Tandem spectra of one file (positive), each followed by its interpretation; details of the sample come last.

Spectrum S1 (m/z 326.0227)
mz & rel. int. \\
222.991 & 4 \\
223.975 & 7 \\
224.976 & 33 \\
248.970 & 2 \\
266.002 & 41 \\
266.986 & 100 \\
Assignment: Reads as inorganic or metal-containing ion. tR 79.0 min.

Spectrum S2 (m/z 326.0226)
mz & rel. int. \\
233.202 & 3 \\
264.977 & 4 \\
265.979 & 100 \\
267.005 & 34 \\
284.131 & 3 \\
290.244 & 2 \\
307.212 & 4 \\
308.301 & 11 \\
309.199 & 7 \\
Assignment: Reads as inorganic or metal-containing ion. A better scan would help confirm this. tR 76.9 min.

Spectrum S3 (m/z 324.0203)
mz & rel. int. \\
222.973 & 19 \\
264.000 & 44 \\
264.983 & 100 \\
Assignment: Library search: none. Candidate ion formulas, none certain: C9H10NO12+ (100% of fragment height); C10H14NO7S2+ (100% of fragment height). The first would be C9H9NO12 as [M+H]+. Assuming C9H10NO12+: peaks explained: 264.983 C7H5O11+, 264.000 C7H6NO10+, 222.973 C5H3O10+. Mass differences fit C2H4O2 to 264.000. tR 77.1 min.

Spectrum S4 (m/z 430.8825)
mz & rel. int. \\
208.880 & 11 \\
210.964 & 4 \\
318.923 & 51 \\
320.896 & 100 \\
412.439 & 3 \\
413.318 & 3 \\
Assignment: Reads as inorganic or metal-containing ion. A better scan would help confirm this. tR 76.5 min.

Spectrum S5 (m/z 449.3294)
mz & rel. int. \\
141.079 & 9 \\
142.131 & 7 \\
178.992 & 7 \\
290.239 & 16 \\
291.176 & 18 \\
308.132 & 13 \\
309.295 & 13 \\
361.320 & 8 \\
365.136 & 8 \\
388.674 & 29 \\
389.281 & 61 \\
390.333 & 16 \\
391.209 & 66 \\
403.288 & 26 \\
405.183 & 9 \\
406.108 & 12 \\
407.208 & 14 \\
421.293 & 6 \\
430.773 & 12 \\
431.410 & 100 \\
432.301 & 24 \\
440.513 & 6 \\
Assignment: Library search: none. Formula: undetermined. Mass differences fit NH3 to 432.301, C2H6O to 403.288. tR 78.2 min.

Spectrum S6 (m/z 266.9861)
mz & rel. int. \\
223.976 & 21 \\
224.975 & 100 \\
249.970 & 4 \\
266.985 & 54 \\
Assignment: Reads as inorganic or metal-containing ion. tR 77.1 min.

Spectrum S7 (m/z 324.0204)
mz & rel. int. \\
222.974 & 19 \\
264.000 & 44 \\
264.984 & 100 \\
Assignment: Reads as inorganic or metal-containing ion. A better scan would help confirm this. tR 78.2 min.

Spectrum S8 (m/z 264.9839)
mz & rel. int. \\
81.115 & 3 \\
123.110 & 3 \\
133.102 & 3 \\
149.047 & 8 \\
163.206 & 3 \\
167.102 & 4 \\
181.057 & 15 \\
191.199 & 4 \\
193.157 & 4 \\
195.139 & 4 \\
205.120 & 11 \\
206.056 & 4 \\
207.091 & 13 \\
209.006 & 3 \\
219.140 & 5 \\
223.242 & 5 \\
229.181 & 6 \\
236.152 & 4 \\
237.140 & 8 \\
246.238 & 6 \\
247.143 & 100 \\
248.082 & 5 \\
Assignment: Reads as inorganic or metal-containing ion. A better scan would help confirm this. tR 77.0 min.

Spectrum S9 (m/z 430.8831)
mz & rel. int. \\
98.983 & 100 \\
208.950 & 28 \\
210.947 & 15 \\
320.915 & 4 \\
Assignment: Reads as inorganic or metal-containing ion. tR 78.5 min.

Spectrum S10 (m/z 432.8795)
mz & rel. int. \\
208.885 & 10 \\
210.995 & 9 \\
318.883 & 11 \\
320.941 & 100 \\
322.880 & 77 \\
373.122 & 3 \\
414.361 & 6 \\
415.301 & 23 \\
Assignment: Reads as inorganic or metal-containing ion. A better scan would help confirm this. tR 77.0 min.

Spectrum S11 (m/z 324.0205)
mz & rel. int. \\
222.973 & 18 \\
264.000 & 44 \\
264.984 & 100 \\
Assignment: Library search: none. Candidate ion formulas, none certain: C10H14NO7S2+ (100% of fragment height). Mass differences fit C2H4O2 to 264.000. tR 79.2 min.

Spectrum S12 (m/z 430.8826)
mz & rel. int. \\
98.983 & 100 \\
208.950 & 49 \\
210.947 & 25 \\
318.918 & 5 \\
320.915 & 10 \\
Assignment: Reads as inorganic or metal-containing ion. tR 77.5 min.

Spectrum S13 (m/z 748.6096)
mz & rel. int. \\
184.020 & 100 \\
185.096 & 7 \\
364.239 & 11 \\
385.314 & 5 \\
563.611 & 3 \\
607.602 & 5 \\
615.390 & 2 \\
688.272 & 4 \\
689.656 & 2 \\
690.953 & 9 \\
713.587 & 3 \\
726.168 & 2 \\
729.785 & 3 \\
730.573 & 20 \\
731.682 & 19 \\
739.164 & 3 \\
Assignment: Best ion formula, uncertain: C45H82NO7+. Much of the strong signal is not assigned to this ion. tR 76.2 min.

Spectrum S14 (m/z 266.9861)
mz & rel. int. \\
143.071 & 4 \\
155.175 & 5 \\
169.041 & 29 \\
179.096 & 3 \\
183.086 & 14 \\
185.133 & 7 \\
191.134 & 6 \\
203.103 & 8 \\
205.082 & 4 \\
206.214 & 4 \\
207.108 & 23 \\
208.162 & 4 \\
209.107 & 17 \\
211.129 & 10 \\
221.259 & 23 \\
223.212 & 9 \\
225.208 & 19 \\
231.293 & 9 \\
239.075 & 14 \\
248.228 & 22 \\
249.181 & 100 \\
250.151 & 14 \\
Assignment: Reads as inorganic or metal-containing ion. A better scan would help confirm this. tR 78.2 min.

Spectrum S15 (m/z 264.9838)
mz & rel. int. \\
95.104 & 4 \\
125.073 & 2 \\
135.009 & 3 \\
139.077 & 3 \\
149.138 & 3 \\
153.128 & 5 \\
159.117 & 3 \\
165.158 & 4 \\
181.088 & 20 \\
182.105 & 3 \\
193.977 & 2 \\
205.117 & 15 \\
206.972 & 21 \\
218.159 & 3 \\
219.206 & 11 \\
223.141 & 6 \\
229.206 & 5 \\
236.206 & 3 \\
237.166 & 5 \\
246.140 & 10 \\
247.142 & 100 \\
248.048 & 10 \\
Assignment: Reads as inorganic or metal-containing ion. A better scan would help confirm this. tR 79.1 min.

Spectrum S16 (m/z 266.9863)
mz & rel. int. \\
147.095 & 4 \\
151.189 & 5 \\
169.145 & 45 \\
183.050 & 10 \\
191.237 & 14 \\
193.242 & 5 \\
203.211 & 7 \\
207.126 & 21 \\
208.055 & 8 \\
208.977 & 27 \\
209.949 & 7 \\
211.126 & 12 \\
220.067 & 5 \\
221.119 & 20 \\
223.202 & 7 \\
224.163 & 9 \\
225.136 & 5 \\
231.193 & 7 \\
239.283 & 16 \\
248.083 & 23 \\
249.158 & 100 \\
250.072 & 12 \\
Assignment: Reads as inorganic or metal-containing ion. A better scan would help confirm this. tR 79.2 min.

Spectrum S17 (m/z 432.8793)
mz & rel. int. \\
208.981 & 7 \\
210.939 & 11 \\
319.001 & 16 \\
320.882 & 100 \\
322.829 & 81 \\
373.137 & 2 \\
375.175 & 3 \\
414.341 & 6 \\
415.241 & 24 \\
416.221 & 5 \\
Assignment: Reads as inorganic or metal-containing ion. A better scan would help confirm this. tR 79.1 min.

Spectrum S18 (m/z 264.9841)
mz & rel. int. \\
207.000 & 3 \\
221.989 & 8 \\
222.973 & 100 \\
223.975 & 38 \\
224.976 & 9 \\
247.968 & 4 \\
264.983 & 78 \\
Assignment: Reads as inorganic or metal-containing ion. tR 78.0 min.

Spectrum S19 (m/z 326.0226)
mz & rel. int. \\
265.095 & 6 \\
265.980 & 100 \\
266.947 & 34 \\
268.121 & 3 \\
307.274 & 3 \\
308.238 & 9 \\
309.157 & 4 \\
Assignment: Reads as inorganic or metal-containing ion. tR 77.9 min.

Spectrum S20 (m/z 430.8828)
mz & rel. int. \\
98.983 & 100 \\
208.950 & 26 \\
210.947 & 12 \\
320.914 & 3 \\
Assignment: Reads as inorganic or metal-containing ion. tR 79.6 min.

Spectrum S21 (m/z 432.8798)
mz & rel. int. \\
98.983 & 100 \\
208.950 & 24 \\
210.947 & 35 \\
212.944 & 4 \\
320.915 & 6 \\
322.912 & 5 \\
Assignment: Reads as inorganic or metal-containing ion. tR 78.0 min.

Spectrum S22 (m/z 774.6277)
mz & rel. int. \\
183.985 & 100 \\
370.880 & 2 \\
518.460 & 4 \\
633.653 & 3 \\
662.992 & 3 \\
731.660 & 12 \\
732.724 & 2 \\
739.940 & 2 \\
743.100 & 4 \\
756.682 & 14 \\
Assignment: Best ion formula, uncertain: C44H87NO7P+. What was isolated is the M+2 isotope of that ion. tR 77.3 min.

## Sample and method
Sample origin: Homo sapiens
Instrument: LTQ Orbitrap Velos
Preparation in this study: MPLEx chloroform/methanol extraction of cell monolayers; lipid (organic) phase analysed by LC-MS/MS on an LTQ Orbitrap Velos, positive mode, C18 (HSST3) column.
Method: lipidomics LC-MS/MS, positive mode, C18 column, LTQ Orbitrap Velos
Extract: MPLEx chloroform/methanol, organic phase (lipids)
Time: 0 h
Strain: Calu-3
Material: cultured lung cells, lipid extract
Treatment: mock infection
Project: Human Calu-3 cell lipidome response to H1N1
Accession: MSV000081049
